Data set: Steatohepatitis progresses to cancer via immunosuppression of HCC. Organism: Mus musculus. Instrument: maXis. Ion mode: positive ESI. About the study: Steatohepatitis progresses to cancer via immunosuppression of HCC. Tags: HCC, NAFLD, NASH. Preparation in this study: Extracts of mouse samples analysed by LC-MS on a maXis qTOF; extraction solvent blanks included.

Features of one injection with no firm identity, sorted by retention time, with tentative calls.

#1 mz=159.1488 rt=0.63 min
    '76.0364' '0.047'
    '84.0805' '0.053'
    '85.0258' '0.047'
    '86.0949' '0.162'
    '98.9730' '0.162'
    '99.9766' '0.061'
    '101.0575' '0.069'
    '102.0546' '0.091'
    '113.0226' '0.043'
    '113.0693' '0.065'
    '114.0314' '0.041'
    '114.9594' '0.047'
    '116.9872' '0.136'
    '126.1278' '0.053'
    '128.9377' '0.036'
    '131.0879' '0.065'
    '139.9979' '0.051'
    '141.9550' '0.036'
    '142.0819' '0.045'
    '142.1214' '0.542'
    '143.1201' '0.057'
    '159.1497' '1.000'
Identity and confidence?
Ion formula C8H19N2O+; adduct and structure open. A better scan would help confirm this.

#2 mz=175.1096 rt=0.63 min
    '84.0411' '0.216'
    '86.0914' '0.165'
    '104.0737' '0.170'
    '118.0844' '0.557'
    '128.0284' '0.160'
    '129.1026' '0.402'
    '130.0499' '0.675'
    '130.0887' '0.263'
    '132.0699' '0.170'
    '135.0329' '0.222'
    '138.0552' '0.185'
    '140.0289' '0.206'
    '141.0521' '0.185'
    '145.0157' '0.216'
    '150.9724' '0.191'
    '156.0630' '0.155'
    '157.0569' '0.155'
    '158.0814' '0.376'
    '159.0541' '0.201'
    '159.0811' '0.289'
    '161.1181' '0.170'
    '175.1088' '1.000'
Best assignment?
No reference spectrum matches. No formula scored well. Losses from the precursor: CH3NO to 130.0887, CH2O2 to 129.1026. Small ions: 158.0814 C7H12NO3+, 130.0499 C5H8NO3+, 129.1026 C6H13N2O+.

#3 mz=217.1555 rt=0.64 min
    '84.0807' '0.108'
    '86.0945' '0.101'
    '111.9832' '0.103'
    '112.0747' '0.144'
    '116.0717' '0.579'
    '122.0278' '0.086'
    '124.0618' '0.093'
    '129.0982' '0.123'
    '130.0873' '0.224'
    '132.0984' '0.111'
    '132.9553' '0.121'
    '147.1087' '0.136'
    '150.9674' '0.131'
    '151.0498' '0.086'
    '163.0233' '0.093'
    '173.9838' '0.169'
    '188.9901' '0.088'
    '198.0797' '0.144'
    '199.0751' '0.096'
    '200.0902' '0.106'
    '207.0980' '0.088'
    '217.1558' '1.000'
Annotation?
Ion formula C10H21N2O3+; adduct and structure open. A better scan would help confirm this.

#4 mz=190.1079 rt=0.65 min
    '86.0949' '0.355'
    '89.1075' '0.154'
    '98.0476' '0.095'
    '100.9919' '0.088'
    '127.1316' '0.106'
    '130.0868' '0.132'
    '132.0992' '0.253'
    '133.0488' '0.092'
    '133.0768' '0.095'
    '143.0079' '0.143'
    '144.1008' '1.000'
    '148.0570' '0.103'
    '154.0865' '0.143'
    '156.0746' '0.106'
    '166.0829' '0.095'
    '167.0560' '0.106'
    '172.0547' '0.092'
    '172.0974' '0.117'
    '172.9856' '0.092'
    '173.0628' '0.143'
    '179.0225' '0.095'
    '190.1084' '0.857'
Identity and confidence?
Ion formula C8H16NO4+; adduct and structure open.

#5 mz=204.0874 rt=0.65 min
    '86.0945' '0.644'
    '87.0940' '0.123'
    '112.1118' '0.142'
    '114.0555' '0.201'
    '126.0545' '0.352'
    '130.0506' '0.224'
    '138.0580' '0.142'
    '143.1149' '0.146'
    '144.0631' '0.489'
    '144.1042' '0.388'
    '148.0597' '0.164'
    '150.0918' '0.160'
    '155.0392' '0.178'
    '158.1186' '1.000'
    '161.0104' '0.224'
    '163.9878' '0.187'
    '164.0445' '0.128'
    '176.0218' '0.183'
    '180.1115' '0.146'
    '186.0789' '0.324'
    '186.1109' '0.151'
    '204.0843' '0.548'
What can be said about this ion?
Ion formula probably C8H14NO5+.

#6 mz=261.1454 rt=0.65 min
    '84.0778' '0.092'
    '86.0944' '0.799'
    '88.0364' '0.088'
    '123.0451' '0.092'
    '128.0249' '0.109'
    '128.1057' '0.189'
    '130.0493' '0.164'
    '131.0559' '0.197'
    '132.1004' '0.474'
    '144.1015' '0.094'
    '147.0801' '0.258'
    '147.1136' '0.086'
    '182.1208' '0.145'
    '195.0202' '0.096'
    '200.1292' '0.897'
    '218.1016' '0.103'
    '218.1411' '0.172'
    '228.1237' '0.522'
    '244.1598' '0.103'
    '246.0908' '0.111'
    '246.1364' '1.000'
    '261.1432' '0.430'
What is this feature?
Ion formula C11H21N2O5+; adduct and structure open. A better scan would help confirm this.

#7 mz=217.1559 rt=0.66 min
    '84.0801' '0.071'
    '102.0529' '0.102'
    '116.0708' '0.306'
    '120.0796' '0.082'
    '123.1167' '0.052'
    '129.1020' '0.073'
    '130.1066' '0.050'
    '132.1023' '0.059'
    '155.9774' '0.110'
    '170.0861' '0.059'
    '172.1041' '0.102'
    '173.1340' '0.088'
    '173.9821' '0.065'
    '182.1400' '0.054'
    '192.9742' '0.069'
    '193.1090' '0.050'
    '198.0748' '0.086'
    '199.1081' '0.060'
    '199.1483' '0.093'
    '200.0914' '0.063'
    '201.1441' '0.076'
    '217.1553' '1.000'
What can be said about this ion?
Ion formula C10H21N2O3+; adduct and structure open. A better scan would help confirm this.

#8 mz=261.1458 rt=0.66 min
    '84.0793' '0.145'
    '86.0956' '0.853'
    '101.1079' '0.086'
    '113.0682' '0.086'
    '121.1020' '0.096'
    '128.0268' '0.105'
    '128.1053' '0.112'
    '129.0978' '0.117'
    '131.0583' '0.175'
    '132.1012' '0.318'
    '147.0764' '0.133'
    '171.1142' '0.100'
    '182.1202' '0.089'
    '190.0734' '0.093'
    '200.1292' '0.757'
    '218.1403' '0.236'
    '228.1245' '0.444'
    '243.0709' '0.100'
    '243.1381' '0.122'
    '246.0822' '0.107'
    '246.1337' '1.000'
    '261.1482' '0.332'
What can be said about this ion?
Ion formula C11H21N2O5+; adduct and structure open. A better scan would help confirm this.

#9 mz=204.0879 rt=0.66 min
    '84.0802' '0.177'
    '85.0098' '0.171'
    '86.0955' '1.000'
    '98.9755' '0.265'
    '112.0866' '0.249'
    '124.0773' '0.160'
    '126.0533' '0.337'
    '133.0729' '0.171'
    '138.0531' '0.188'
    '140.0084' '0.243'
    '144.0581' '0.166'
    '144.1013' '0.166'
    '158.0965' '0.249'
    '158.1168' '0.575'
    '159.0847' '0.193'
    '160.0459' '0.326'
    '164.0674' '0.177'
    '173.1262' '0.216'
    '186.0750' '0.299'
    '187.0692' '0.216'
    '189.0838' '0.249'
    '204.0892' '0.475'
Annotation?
Ion formula C8H14NO5+; adduct and structure open. A better scan would help confirm this.

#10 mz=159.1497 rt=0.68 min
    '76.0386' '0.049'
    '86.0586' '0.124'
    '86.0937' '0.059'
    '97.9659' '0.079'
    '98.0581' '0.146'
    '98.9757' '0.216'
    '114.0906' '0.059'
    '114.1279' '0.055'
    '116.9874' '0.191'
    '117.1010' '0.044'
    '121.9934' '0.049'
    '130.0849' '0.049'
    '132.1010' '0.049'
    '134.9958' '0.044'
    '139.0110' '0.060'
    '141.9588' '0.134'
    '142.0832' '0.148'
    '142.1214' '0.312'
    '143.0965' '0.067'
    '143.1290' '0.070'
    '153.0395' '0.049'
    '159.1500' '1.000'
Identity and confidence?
Likely formula C8H18N2O ([M+H]+, ion C8H19N2O+).

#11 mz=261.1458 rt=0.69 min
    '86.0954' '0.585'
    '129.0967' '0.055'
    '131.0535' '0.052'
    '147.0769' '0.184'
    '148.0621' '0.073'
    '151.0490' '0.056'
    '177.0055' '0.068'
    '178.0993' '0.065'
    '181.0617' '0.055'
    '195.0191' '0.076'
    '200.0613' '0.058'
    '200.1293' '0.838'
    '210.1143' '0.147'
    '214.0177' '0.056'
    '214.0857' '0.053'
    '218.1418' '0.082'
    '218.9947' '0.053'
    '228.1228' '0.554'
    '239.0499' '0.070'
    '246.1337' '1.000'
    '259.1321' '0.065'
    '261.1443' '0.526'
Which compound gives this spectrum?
Ion formula C11H21N2O5+; adduct and structure open. A better scan would help confirm this.

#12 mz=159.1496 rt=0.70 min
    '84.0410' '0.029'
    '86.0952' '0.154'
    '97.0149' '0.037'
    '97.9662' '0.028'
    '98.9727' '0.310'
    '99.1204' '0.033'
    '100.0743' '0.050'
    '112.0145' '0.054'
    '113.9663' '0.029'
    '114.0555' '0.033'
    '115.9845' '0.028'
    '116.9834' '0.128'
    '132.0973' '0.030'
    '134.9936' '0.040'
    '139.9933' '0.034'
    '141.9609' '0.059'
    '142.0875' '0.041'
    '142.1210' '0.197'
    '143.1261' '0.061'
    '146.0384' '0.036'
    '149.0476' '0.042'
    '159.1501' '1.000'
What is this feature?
Likely formula C8H18N2O ([M+H]+, ion C8H19N2O+).

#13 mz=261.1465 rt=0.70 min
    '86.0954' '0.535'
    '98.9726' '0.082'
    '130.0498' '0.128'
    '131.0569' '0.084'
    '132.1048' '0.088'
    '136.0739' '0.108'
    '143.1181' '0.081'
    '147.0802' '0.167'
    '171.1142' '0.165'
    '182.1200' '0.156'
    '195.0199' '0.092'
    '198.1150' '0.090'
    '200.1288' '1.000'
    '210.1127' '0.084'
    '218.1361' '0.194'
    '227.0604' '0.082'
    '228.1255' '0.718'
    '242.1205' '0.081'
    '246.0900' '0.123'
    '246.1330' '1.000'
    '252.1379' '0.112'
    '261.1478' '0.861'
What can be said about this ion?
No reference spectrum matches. No formula scored well. Small ions: 143.1181 C7H15N2O+.

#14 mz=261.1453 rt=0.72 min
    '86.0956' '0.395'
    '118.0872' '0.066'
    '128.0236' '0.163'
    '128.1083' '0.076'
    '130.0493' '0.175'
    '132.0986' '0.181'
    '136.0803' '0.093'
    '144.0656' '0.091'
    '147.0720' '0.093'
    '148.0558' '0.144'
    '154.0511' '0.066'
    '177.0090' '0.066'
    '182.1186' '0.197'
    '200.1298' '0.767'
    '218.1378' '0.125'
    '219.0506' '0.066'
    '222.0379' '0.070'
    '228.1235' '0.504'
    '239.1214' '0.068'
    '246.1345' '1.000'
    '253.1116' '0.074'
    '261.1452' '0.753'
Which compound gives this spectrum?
Ion formula C11H21N2O5+; adduct and structure open. A better scan would help confirm this.

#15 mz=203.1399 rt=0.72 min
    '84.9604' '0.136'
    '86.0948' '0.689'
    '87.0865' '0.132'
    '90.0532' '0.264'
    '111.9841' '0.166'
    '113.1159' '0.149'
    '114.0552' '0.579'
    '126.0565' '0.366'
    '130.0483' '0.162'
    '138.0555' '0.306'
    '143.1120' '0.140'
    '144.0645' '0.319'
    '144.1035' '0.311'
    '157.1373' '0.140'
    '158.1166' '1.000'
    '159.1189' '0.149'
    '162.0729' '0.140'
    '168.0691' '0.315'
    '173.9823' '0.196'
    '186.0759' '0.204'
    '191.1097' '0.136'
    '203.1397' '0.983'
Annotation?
Ion formula probably C9H19N2O3+. Much of the strong signal is not assigned to this ion.

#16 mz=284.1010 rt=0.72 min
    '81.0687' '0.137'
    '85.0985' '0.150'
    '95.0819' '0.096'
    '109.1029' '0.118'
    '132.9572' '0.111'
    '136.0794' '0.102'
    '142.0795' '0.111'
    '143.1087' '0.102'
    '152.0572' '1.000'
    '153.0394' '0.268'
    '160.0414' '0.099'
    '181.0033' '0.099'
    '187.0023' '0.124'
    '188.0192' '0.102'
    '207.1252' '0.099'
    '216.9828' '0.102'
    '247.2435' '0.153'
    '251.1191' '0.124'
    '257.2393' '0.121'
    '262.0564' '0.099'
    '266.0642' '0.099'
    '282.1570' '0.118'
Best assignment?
Ion formula C10H14N5O5+; adduct and structure open. A better scan would help confirm this.

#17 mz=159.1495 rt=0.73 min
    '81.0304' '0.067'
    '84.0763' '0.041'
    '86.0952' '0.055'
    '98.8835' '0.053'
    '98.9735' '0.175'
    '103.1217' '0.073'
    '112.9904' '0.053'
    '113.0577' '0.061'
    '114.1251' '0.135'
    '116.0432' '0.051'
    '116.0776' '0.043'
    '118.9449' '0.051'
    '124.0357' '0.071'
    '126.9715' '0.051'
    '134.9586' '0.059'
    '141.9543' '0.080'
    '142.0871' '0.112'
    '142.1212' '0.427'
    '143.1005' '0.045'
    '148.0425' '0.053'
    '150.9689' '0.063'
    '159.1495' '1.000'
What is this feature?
Likely formula C8H18N2O ([M+H]+, ion C8H19N2O+).

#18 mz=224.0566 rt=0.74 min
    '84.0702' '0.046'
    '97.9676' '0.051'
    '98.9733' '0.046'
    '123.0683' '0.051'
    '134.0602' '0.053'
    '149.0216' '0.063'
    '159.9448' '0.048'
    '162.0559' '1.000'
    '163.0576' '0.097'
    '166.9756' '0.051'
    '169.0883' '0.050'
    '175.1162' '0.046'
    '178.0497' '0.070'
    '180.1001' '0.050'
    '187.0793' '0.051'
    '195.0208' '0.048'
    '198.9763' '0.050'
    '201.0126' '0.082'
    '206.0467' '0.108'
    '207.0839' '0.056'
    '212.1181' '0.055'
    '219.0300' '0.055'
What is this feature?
Ion formula probably C10H10NO5+. (p = 0.61).
Peak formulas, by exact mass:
- 134.0602 C8H8NO+
- 162.0559 C9H8NO2+
- 178.0497 C9H8NO3+

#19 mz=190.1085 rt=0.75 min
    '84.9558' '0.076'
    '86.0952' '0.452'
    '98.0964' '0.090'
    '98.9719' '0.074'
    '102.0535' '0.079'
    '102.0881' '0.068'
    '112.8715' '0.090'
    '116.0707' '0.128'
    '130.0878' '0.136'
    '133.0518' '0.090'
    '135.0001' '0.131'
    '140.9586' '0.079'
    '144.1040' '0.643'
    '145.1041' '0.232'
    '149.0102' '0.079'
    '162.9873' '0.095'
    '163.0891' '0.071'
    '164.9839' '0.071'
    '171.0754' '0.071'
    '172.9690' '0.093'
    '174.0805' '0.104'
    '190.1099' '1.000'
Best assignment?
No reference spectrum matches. No formula scored well. Losses from the precursor: C2H4O2 to 130.0878. Small ions: 116.0707 C5H10NO2+, 98.0964 C6H12N+.

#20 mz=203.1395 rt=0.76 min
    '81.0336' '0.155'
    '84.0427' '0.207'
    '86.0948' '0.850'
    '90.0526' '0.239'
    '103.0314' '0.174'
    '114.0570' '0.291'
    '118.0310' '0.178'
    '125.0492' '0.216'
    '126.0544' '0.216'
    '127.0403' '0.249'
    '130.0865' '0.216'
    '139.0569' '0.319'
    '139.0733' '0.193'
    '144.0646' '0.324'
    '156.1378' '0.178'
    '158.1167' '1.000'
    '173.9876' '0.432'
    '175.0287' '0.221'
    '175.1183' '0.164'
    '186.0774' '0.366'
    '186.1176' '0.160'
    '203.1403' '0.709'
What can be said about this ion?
Ion formula C9H19N2O3+; adduct and structure open. A better scan would help confirm this. Much of the strong signal is not assigned to this ion.

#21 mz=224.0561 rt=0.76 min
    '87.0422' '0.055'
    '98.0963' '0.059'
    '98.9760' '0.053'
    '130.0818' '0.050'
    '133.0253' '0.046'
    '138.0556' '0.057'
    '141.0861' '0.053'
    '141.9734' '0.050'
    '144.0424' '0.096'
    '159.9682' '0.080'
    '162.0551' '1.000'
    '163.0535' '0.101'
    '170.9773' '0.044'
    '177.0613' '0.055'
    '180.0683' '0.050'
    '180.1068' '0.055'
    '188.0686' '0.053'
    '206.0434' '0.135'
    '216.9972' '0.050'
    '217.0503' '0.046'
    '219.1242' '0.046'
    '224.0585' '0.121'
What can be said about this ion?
Likely formula C10H9NO5 ([M+H]+, ion C10H10NO5+). (p = 0.71).
Possible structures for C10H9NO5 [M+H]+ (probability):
- 3,6,7-trihydroxy-4H-isoquinoline-3-carboxylic acid, O=C(O)C1(O)Cc2cc(O)c(O)cc2C=N1: 0.15
- 2-(5-methoxy-2-nitrophenyl)propanedial, COc1ccc([N+](=O)[O-])c(C(C=O)C=O)c1: 0.05
- not listed: 0.80
Peak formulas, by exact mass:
- 138.0556 C7H8NO2+
- 162.0551 C9H8NO2+

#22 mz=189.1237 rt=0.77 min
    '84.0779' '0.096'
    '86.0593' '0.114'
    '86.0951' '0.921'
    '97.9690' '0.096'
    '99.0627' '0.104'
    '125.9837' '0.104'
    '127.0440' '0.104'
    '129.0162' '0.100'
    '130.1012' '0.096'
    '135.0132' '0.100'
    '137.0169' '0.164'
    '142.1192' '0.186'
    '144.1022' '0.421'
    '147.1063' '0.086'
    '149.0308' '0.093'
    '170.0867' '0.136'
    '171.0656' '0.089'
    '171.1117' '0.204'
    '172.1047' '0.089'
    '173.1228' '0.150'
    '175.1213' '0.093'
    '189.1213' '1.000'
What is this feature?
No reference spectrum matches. No formula scored well. Losses from the precursor: H2O to 171.1117, CH3NO to 144.1022. Small ions: 144.1022 C7H14NO2+, 86.0593 C4H8NO+.
